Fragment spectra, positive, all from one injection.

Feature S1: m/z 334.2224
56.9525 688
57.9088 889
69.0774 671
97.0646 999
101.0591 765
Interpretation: Ion formula C16H32NO6+; adduct and structure open. This scan alone may not settle the call. Much of the strong signal is not assigned to this ion. The spectrum may be mixed. Eluted at 1135 s. CE 30.

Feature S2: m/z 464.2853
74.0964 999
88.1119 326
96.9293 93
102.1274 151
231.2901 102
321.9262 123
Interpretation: By mass alone: 102.1274 C6H16N+, 88.1119 C5H14N+, 74.0964 C4H12N+. Ranked ion formulas (unconfirmed): C22H42NO9+ 0.73. The spectrum may be mixed. Eluted at 1135 s. CE 30.

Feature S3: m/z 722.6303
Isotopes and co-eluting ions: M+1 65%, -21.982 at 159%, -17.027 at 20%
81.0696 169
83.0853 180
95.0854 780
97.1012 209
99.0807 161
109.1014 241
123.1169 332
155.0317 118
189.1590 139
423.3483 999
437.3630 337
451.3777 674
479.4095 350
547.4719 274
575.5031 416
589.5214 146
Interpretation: Ion formula C44H84NO6+; adduct and structure open. Class: Glycerolipids. Confidence 1.00. Eluted at 1135 s. CE 30.
Assigned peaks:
81.0696 C6H9+
83.0853 C6H11+
95.0854 C7H11+
97.1012 C7H13+
99.0807 C6H11O+
109.1014 C8H13+
123.1169 C9H15+
437.3630 C27H49O4+
451.3777 C28H51O4+
479.4095 C30H55O4+
547.4719 C35H63O4+
575.5031 C37H67O4+
589.5214 C41H67NO+•

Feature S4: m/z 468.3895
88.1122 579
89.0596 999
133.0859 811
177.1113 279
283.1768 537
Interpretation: Tentative composition C24H54NO7+. Confidence 0.72. The spectrum may be mixed. Eluted at 1135 s. CE 30.

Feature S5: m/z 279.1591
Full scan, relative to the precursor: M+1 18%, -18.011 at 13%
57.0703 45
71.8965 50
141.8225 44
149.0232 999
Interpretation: C16H23O4+; most likely C16H22O4 as [M+H]+. No structure assigned. Class: Benzene and substituted derivatives. Confidence 0.85. Eluted at 1136 s. CE 30.
Assigned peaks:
57.0703 C4H9+
149.0232 C8H5O3+
Possible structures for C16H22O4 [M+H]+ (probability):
Dibutyl phthalate, CCCCOC(=O)c1ccccc1C(=O)OCCCC, p=0.30
Diisobutyl phthalate, CC(C)COC(=O)c1ccccc1C(=O)OCC(C)C, p=0.17
Octyl hydrogen phthalate, CCCCCCCCOC(=O)c1ccccc1C(=O)O, p=0.03
not listed, p=0.50

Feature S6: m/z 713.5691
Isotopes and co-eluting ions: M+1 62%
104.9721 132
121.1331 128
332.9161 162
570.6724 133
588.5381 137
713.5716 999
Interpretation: Ion formula C43H78NaO6+; adduct and structure open. This scan alone may not settle the call. Eluted at 1136 s. CE 30.

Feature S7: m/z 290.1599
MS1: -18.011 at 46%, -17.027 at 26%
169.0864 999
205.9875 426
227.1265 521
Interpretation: Tentative composition C13H24NO6+. Confidence 0.64. Eluted at 1136 s. CE 30.
Assigned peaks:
169.0864 C9H13O3+
227.1265 C12H19O4+

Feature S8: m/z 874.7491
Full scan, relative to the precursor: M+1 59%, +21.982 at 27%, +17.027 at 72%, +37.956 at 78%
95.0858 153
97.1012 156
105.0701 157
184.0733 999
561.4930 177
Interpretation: By mass alone: 105.0701 C8H9+, 97.1012 C7H13+, 95.0858 C7H11+. Eluted at 1136 s. CE 30.

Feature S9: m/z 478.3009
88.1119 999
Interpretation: By mass alone: 88.1119 C5H14N+. Ranked ion formulas (unconfirmed): C23H44NO9+ 0.82. The spectrum may be mixed. Eluted at 1136 s. CE 30.

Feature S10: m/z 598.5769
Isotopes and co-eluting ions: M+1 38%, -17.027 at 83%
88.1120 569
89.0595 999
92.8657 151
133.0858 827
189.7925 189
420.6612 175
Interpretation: Tentative composition C37H76NO4+. Confidence 0.76. Eluted at 1136 s. CE 30.

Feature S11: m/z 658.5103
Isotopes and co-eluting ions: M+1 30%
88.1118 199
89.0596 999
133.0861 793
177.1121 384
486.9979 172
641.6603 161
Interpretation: C33H72NO11+; most likely C33H68O11 as [M+NH4]+. No structure assigned. Class: Organooxygen compounds. Confidence 0.76. Eluted at 1137 s. CE 30.
Assigned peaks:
89.0596 C4H9O2+
133.0861 C6H13O3+
177.1121 C8H17O4+
Possible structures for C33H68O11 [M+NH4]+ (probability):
C13-Alcohol-10-ethoxylate, CCCCCCCCCCCCCOCCOCCOCCOCCOCCOCCOCCOCCOCCOCCO, p=0.23
CCCCCCCCCCCC(C)OCCOCCOCCOCCOCCOCCOCCOCCOCCOCCO, p=0.20
CC(C)CCCCCCCCCCOCCOCCOCCOCCOCCOCCOCCOCCOCCOCCO, p=0.05
not listed, p=0.52

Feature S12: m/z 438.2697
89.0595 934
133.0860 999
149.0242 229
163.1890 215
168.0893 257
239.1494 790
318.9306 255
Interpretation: Tentative composition C20H40NO9+. Another ion of the same compound would help confirm this. Confidence 0.63. The spectrum may be mixed. Eluted at 1137 s. CE 30.
Assigned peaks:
89.0595 C4H9O2+
133.0860 C6H13O3+
239.1494 C10H23O6+

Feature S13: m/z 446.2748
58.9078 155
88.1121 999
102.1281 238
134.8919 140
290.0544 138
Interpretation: By mass alone: 88.1121 C5H14N+. The spectrum may be mixed. Eluted at 1137 s. CE 30.

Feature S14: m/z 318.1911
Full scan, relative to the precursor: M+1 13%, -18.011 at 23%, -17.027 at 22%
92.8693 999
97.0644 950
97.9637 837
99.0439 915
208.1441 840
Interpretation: Ion formula C15H28NO6+; adduct and structure open. This scan alone may not settle the call. Eluted at 1137 s. CE 30.

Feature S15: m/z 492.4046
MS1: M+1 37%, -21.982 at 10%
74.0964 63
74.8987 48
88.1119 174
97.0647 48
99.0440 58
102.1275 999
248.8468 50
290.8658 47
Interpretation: Tentative composition C30H54NO4+. Confidence 0.80. Eluted at 1137 s. CE 30.
Assigned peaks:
97.0647 C6H9O+
99.0440 C5H7O2+

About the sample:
Species: Caenorhabditis elegans
Acquired on: Thermo Orbitrap ID-X Tribrid
Genotype: wild type
Method: positive mode lipidomics, C18
Material: whole worms (day 1 adults)
Medium: NGM plates with OP50, 51 mM NaCl
Time: day 1 adult
Sample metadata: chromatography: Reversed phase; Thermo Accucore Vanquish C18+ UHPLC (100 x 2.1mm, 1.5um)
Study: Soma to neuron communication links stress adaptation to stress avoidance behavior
